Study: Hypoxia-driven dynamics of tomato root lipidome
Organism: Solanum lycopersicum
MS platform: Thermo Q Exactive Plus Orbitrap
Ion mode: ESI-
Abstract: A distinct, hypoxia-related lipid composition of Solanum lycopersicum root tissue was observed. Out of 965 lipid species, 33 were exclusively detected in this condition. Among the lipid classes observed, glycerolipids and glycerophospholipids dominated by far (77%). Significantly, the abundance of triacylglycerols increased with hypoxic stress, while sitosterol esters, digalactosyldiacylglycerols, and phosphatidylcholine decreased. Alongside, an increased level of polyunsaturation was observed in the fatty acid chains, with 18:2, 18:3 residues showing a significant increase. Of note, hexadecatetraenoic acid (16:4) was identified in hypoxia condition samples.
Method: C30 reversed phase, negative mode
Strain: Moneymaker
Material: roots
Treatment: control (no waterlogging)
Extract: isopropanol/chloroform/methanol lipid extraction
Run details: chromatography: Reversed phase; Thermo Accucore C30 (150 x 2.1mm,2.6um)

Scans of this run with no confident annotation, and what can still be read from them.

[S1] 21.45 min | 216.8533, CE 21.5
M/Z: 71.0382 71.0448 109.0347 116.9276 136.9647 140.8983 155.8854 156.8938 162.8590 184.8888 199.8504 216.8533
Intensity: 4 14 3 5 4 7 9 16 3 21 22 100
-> Reads as inorganic or metal-containing ion. Estimated probability 0.80.

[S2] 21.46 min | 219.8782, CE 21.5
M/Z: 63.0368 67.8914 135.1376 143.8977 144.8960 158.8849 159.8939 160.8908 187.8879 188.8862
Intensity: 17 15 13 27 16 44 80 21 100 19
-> Reads as inorganic or metal-containing ion. Estimated probability 0.80.

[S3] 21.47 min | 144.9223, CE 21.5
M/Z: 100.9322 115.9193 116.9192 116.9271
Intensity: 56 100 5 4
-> Reads as inorganic or metal-containing ion. Estimated probability 0.80.

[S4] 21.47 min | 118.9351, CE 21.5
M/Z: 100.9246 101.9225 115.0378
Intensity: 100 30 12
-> Reads as inorganic or metal-containing ion. This scan alone may not settle the call. Estimated probability 0.78. The spectrum may be mixed.

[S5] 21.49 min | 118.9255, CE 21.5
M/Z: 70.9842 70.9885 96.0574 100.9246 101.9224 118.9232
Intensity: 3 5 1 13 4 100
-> Reads as inorganic or metal-containing ion. Estimated probability 0.80. The spectrum may be mixed.

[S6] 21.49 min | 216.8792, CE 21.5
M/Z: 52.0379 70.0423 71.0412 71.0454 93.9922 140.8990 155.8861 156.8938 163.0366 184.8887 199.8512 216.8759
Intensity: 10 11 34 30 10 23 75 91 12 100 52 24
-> Reads as inorganic or metal-containing ion. Estimated probability 0.80. The spectrum may be mixed.

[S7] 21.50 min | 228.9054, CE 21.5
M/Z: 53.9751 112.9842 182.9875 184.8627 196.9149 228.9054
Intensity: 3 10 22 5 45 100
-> Reads as inorganic or metal-containing ion. Estimated probability 0.80.

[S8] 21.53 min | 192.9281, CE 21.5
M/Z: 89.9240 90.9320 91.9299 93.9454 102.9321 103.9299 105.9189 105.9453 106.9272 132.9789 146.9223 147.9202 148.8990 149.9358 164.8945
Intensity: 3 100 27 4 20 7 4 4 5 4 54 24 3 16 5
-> Reads as inorganic or metal-containing ion. Estimated probability 0.80.

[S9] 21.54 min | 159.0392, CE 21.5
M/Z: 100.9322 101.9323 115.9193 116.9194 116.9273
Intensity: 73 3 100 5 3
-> Reads as inorganic or metal-containing ion. Estimated probability 0.80. The spectrum may be mixed.

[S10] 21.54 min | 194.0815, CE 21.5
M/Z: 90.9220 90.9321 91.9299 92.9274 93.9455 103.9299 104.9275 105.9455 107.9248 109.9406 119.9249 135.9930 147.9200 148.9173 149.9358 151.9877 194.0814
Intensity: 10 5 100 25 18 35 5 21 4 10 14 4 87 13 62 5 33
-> Reads as inorganic or metal-containing ion. Estimated probability 0.80. The spectrum may be mixed.

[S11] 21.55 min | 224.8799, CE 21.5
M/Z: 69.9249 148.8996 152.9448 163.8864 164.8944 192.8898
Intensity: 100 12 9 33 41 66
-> Reads as inorganic or metal-containing ion. Estimated probability 0.80.

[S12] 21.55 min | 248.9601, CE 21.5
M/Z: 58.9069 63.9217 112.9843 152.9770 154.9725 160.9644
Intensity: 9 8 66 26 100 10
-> Reads as inorganic or metal-containing ion. Estimated probability 0.80.

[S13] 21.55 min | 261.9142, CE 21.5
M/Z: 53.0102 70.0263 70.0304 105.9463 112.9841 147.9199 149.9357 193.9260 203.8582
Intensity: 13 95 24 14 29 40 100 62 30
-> Reads as inorganic or metal-containing ion. Estimated probability 0.80.

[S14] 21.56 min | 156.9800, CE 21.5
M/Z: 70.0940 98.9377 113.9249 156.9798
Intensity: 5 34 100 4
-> Reads as inorganic or metal-containing ion. Estimated probability 0.80.

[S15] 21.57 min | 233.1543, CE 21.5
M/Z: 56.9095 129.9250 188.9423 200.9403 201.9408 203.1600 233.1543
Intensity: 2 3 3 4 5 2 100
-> Reads as inorganic or metal-containing ion. This scan alone may not settle the call. Estimated probability 0.78.

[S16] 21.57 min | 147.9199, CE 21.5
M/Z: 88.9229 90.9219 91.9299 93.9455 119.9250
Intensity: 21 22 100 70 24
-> Reads as inorganic or metal-containing ion. This scan alone may not settle the call. Estimated probability 0.78.
